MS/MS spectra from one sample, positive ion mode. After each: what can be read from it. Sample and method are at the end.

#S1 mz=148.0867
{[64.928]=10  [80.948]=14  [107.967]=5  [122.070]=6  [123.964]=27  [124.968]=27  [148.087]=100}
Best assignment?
Tentative composition C8H10N3+. Observed at 8.5 min.

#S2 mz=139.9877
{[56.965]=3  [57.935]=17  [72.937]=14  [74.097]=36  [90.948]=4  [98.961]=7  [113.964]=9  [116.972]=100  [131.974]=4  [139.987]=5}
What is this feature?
Reads as inorganic or metal-containing ion. A better scan would help confirm this. Confidence 0.78. Observed at 8.5 min.

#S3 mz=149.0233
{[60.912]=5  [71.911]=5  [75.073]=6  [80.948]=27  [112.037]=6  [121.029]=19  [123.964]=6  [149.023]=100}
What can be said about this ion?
Neutral losses: CO to 121.029. Tentative composition C8H5O3+. Observed at 8.5 min.

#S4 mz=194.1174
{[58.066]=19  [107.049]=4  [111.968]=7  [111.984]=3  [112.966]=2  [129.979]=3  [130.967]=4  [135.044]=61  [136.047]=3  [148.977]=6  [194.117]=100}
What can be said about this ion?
Neutral losses: C3H9N to 135.044. Composition C11H16NO2+; not identified further. A better scan would help confirm this. Confidence 0.97. Observed at 8.6 min.
Ranked candidates for C11H16NO2 [M]+: (4-carboxyphenyl)methyl-trimethylazanium, C[N+](C)(C)Cc1ccc(C(=O)O)cc1 (0.47); something else (0.53)

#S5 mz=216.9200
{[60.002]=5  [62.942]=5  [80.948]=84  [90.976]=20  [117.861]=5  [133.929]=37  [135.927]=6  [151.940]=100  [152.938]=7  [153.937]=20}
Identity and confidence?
Reads as inorganic or metal-containing ion. Confidence 0.80. Observed at 8.6 min.

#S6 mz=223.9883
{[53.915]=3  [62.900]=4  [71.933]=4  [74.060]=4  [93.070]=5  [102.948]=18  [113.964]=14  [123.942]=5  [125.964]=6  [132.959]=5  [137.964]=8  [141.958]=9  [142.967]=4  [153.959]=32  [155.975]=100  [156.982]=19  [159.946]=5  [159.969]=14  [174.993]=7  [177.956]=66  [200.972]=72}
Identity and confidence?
Reads as inorganic or metal-containing ion. Confidence 0.80. Observed at 8.7 min.

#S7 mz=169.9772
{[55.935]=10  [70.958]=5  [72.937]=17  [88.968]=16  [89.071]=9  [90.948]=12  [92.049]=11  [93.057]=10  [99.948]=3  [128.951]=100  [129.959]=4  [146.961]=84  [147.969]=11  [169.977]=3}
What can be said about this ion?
Reads as inorganic or metal-containing ion. Confidence 0.80. Observed at 8.7 min.

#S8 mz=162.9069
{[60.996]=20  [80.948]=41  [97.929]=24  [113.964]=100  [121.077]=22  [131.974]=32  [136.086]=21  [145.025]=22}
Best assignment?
Reads as inorganic or metal-containing ion. A better scan would help confirm this. Confidence 0.78. Observed at 8.8 min.

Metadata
MS platform: Q Exactive
Preparation in this study: Fecal samples resuspended in 5 or 50 percent ACN or MeOH; Q Exactive LC-MS/MS.
This injection: material: standard mix; run type: standard
Project: Fecal characterization test dataset
